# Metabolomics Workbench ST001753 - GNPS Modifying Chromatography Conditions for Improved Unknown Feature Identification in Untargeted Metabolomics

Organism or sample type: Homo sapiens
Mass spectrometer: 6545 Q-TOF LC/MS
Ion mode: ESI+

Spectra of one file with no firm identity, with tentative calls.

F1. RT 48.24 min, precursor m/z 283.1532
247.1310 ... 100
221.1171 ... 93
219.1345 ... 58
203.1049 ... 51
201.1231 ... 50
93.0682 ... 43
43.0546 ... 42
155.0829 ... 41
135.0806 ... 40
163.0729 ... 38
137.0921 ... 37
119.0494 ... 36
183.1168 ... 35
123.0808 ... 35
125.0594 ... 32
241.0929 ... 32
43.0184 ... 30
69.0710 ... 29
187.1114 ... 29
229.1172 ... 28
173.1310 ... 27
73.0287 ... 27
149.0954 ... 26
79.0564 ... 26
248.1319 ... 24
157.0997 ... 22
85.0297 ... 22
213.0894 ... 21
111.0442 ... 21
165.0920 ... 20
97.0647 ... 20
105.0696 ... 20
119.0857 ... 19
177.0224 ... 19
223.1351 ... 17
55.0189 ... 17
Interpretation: C15H23O5+; most likely C15H22O5 as [M+H]+. No structure assigned.
Fragment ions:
  247.1310 C15H19O3+ loss of 2 H2O
  221.1171 C13H17O3+ loss of C2H6O2
  213.0894 C14H13O2+ loss of CH10O3
  203.1049 C13H15O2+ loss of C2H8O3
  187.1114 C13H15O+ loss of C2H8O4
  183.1168 C14H15+ loss of CH8O5
  173.1310 C13H17+ loss of C2H6O5
  157.0997 C12H13+ loss of C3H10O5
  149.0954 C10H13O+ loss of C5H10O4
  135.0806 C9H11O+ loss of C6H12O4
  125.0594 C7H9O2+ loss of C8H14O3
  123.0808 C8H11O+ loss of C7H12O4
  119.0857 C9H11+ loss of C6H12O5
  119.0494 C8H7O+ loss of C7H16O4
  111.0442 C6H7O2+ loss of C9H16O3
  105.0696 C8H9+ loss of C7H14O5
  97.0647 C6H9O+ loss of C9H14O4
  73.0287 C3H5O2+
  69.0710 C5H9+
  55.0189 C3H3O+
  43.0546 C3H7+
  43.0184 C2H3O+
Chance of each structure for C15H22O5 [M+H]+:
  Hymenoxon, C=C1C(=O)OC2CC(C)C3CC(O)OC(O)C3(C)CC12 0.13
  something else 0.87

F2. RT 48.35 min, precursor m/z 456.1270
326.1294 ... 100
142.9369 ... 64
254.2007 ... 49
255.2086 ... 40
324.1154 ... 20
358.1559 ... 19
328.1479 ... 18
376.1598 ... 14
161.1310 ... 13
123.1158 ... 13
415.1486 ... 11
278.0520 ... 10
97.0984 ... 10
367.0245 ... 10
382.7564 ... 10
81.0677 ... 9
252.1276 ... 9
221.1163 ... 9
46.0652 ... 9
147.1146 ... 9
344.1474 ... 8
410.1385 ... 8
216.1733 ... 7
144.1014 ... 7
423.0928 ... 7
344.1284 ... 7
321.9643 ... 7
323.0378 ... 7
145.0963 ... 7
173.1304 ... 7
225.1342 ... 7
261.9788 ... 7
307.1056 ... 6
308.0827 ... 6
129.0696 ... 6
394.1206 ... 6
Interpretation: Precursor loses HPO3 to 376.1598. By mass alone: 145.0963 C6H13N2O2+, 129.0696 C10H9+, 46.0652 C2H8N+.

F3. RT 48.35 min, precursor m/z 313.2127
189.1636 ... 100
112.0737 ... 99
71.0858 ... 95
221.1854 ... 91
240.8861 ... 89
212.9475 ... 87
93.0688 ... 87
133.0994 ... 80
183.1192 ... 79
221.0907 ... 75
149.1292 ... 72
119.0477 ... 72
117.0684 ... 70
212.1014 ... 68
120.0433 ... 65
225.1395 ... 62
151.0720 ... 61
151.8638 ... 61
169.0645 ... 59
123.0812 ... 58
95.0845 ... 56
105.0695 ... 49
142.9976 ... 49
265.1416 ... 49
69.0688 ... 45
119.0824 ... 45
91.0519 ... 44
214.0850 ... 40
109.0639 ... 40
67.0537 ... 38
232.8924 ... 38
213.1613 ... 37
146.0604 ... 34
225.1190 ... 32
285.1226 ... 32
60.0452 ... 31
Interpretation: By mass alone: 123.0812 C8H11O+, 105.0695 C8H9+, 71.0858 C5H11+, 69.0688 C5H9+, 67.0537 C5H7+, 60.0452 C2H6NO+.
